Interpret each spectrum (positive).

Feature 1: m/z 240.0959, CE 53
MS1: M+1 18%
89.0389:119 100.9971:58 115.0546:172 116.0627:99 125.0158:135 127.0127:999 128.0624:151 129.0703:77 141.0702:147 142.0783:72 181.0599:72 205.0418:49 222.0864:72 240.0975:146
Composition C13H17ClNO+; not identified further. The selected precursor is its M+2 isotope peak. Retention 360 s.

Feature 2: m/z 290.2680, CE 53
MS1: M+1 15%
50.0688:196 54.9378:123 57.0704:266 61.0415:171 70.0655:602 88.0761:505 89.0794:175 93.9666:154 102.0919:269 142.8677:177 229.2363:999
Ion formula probably C16H36NO3+. Much of the strong signal is not assigned to this ion. Retention 270 s.

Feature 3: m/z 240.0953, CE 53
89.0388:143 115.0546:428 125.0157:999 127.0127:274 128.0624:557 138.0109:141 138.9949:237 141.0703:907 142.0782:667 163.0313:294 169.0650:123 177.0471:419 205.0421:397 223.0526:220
No confident formula. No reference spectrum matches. The spectrum may be mixed. Retention 374 s.

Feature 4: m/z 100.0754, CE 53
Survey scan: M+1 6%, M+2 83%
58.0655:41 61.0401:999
Ion formula probably C5H10NO+. Much of the strong signal is not assigned to this ion. Retention 273 s.

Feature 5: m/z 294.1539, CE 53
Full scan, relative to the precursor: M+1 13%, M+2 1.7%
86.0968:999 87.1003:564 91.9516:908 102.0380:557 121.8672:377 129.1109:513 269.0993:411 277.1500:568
Ion formula probably C12H24NO7+. This scan alone may not settle the call. Much of the strong signal is not assigned to this ion. Retention 337 s.

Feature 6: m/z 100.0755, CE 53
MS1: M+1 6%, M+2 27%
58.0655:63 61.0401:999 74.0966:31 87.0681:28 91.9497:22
Ion formula probably C5H10NO+. This scan alone may not settle the call. Much of the strong signal is not assigned to this ion. Retention 320 s.

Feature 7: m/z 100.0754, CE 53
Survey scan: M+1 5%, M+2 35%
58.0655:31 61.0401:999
Ion formula probably C5H10NO+. Much of the strong signal is not assigned to this ion. Retention 297 s.

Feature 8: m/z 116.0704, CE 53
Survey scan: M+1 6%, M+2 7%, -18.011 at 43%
55.0547:315[C4H7+] 58.0655:628[C3H8N+] 59.0733:302 62.0611:110[C2H8NO+] 72.0810:999[C4H10N+]
Likely formula C5H9NO2 ([M+H]+, ion C5H10NO2+). Retention 317 s.

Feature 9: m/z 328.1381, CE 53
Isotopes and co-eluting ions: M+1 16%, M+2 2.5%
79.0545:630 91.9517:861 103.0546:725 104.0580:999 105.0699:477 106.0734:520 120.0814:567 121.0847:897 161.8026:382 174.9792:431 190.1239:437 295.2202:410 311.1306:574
Ion formula probably C15H22NO7+. Much of the strong signal is not assigned to this ion. Retention 354 s.

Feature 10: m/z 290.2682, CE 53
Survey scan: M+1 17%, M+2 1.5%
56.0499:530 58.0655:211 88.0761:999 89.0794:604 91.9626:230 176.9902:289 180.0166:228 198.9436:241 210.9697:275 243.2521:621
Ion formula probably C16H36NO3+. Much of the strong signal is not assigned to this ion. Retention 294 s.

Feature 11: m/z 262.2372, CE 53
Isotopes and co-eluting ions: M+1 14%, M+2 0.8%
57.0704:165[C4H9+] 70.0655:672[C4H8N+] 71.0688:295 88.0760:563[C4H10NO+] 89.0793:153 102.0917:303[C5H12NO+] 103.0950:124 116.9320:108 147.8158:105 195.0322:106 200.2014:229[C12H26NO+] 201.2051:999
Ion formula probably C14H32NO3+. Retention 287 s.
Ranked candidates for C14H31NO3 [M+H]+: 2-[2-(2-hydroxyethoxy)ethyl-octylamino]ethanol, CCCCCCCCN(CCO)CCOCCO (25%); not listed (75%)

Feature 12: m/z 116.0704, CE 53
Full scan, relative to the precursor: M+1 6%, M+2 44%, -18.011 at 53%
70.0655:999[C4H8N+] 71.0129:204[C3H3O2+] 88.0398:100[C3H6NO2+] 91.9503:34 106.8794:36 116.0710:140[C5H10NO2+ precursor]
Likely formula C5H9NO2 ([M+H]+, ion C5H10NO2+). Class: Carboxylic acids and derivatives. Retention 357 s.
Ranked candidates for C5H9NO2 [M+H]+: Proline, O=C(O)C1CCCN1 (41%); not listed (59%)

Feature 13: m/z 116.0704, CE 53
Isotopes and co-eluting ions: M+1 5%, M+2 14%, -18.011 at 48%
55.0547:353[C4H7+] 58.0657:498[C3H8N+] 59.0734:241 61.0761:87 72.0810:999[C4H10N+] 91.9487:205
Likely formula C5H9NO2 ([M+H]+, ion C5H10NO2+). Retention 340 s.

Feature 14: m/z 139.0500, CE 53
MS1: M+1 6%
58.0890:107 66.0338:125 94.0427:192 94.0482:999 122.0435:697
Likely formula C6H6N2O2 ([M+H]+, ion C6H7N2O2+). Much of the strong signal is not assigned to this ion. Retention 290 s.

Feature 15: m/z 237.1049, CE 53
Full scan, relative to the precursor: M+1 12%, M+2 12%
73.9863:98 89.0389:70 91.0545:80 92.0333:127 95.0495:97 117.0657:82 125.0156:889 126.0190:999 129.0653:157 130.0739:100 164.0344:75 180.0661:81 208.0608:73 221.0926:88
Composition C12H17N2OS+; not identified further. This scan alone may not settle the call. Much of the strong signal is not assigned to this ion. Retention 286 s.

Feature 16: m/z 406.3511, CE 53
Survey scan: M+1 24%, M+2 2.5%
53.9061:259 57.0704:357[C4H9+] 70.0654:999[C4H8N+] 101.0389:382[C8H5+] 113.0696:270 254.7695:335 301.2942:468
Ion formula probably C22H48NO5+. This scan alone may not settle the call. Retention 283 s.
Ranked candidates for C22H47NO5 [M+H]+: CCCCCCCCCCCCN(CCOCCO)CCOCCOCCO (30%); not listed (70%)

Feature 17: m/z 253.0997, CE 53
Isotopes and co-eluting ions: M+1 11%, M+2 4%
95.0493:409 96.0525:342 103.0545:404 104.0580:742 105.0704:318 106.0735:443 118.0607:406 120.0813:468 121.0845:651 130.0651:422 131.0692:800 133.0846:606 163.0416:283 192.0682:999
Composition C12H17N2O2S+; not identified further. This scan alone may not settle the call. Much of the strong signal is not assigned to this ion. Retention 280 s.

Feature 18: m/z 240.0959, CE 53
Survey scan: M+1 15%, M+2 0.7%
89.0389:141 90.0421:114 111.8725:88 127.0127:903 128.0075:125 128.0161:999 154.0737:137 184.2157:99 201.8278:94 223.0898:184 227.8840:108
Composition C13H17ClNO+; not identified further. The selected precursor is its M+2 isotope peak. Retention 287 s.

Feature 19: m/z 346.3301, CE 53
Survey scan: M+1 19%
56.0499:185[C3H6N+] 57.0704:183[C4H9+] 70.0656:322[C4H8N+] 88.0760:554[C4H10NO+] 91.9480:295 91.9529:297 284.2956:265[C18H38NO+] 304.7510:201 346.3338:999[C20H44NO3+ precursor]
Ion formula probably C20H44NO3+. Retention 274 s.

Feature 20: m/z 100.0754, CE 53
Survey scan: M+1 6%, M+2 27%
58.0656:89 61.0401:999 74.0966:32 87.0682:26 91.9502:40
Composition C5H10NO+; not identified further. This scan alone may not settle the call. Much of the strong signal is not assigned to this ion. Retention 344 s.

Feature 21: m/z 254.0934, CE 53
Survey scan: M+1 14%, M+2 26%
89.0388:128[C7H5+] 91.9489:120 115.0546:243[C9H7+] 125.0156:999[C7H6Cl+] 128.0621:409[C10H8+•] 138.9952:187[C7H4ClO+] 141.0701:603[C11H9+] 142.0780:523[C11H10+•] 163.0315:234[C10H8Cl+] 169.0654:110[C9H12ClN+•] 170.0731:96[C9H13ClN+] 177.0474:189[C11H10Cl+] 205.0415:131[C12H10ClO+] 254.0941:518[C13H17ClNO2+ precursor]
Likely formula C13H16ClNO2 ([M+H]+, ion C13H17ClNO2+). Retention 344 s.
Ranked candidates for C13H16ClNO2 [M+H]+: Cyclohexanone, 2-(2-chlorophenyl)-6-hydroxy-2-(methylamino), CNC1(c2ccccc2Cl)CCCC(O)C1=O (29%); CNC1(c2ccccc2Cl)CCC(O)CC1=O (11%); 4-Hydroxyketamine, CNC1(c2ccccc2Cl)CC(O)CCC1=O (10%); not listed (50%)

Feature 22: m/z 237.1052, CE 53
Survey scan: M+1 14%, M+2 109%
58.0655:47[C3H8N+] 62.0063:64[CH4NS+] 71.9906:216[C2H2NS+] 73.0109:82[C3H5S+] 90.0375:295[C3H8NS+] 91.0545:169[C7H7+] 95.0493:71[C6H7O+] 121.0653:47[C8H9O+] 122.0606:49[C7H8NO+] 136.0761:111[C8H10NO+] 146.0606:75[C9H8NO+] 163.0869:102[C9H11N2O+] 180.0483:65[C9H10NOS+] 237.1062:999[C12H17N2OS+ precursor]
[M+H]+ of C12H16N2OS; a weak lead is 4-(5,6-dihydro-4H-1,3-thiazin-2-ylamino)-3,5-dimethylphenol, Cc1cc(O)cc(C)c1NC1=NCCCS1 or something close to it. Retention 277 s.
Ranked candidates for C12H16N2OS [M+H]+: 4-(5,6-dihydro-4H-1,3-thiazin-2-ylamino)-3,5-dimethylphenol, Cc1cc(O)cc(C)c1NC1=NCCCS1 (41%); 3-(5,6-dihydro-4H-1,3-thiazin-2-ylamino)-2,4-dimethylphenol, Cc1ccc(O)c(C)c1NC1=NCCCS1 (14%); not listed (45%)

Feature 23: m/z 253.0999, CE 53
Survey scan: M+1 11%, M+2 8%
103.0545:143[C8H7+] 104.0580:219 115.0546:330[C9H7+] 121.0846:151 125.0157:999 128.0624:468[C10H8+•] 138.9951:183 141.0703:797[C11H9+] 142.0782:474[C11H10+•] 147.0920:142[C9H11N2+] 148.0958:253 163.0314:219 177.0471:286 205.0419:210
Likely formula C12H16N2O2S ([M+H]+, ion C12H17N2O2S+). Class: Benzene and substituted derivatives. This scan alone may not settle the call. Retention 350 s.

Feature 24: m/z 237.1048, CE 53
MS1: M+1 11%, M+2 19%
62.0063:74[CH4NS+] 71.9905:111[C2H2NS+] 73.0109:67[C3H5S+] 90.0375:337[C3H8NS+] 91.0545:74[C7H7+] 95.0494:60[C6H7O+] 108.0810:48[C7H10N+] 121.0651:95[C8H9O+] 122.0603:99[C7H8NO+] 136.0761:145[C8H10NO+] 137.0839:212[C8H11NO+•] 163.0871:84[C9H11N2O+] 180.0484:75[C9H10NOS+] 237.1062:999[C12H17N2OS+ precursor]
[M+H]+ of C12H16N2OS; a weak lead is 4-(5,6-dihydro-4H-1,3-thiazin-2-ylamino)-3,5-dimethylphenol, Cc1cc(O)cc(C)c1NC1=NCCCS1 or something close to it. Retention 300 s.
Ranked candidates for C12H16N2OS [M+H]+: 4-(5,6-dihydro-4H-1,3-thiazin-2-ylamino)-3,5-dimethylphenol, Cc1cc(O)cc(C)c1NC1=NCCCS1 (41%); 3-(5,6-dihydro-4H-1,3-thiazin-2-ylamino)-2,4-dimethylphenol, Cc1ccc(O)c(C)c1NC1=NCCCS1 (14%); not listed (45%)

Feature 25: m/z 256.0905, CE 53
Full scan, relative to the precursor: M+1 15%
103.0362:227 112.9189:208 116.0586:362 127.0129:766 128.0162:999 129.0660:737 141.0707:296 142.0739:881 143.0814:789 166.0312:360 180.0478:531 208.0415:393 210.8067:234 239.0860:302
Ion formula probably C13H17ClNO2+. The selected precursor is its M+2 isotope peak. Retention 364 s.

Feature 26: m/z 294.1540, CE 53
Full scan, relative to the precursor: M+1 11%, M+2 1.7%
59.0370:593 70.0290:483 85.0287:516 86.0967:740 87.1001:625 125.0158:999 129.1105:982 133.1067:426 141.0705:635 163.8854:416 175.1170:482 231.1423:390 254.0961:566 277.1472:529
Ion formula probably C12H24NO7+. This scan alone may not settle the call. Retention 360 s.

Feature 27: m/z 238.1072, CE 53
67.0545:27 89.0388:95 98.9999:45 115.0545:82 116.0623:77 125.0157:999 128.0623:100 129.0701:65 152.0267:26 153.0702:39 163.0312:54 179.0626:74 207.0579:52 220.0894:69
No confident formula. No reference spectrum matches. The spectrum may be mixed. Retention 297 s.

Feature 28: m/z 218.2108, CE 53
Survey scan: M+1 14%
57.0702:297[C4H9+] 91.9469:162 91.9523:211 156.1746:999[C10H22N+] 218.2122:743[C12H28NO2+ precursor]
Ion formula probably C12H28NO2+. Retention 283 s.
Ranked candidates for C12H27NO2 [M+H]+: 2-(10-aminodecoxy)ethanol, NCCCCCCCCCCOCCO (35%); 2-[3-(heptylamino)propoxy]ethanol, CCCCCCCNCCCOCCO (4%); not listed (61%)

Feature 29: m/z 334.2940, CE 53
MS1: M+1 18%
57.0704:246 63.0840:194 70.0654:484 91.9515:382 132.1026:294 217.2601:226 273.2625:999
Ion formula probably C18H40NO4+. This scan alone may not settle the call. Much of the strong signal is not assigned to this ion. Retention 273 s.

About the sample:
Source: Rattus norvegicus
Instrument: Thermo Q Exactive Orbitrap
Sample: time: 3 weeks treatment; health: chronic social isolation (depression model); material: serum; treatment: vehicle (saline); chromatography: HILIC; SeQuant ZIC-HILIC (150 x 2.1mm,5um); group: Chronic social isolation
Title: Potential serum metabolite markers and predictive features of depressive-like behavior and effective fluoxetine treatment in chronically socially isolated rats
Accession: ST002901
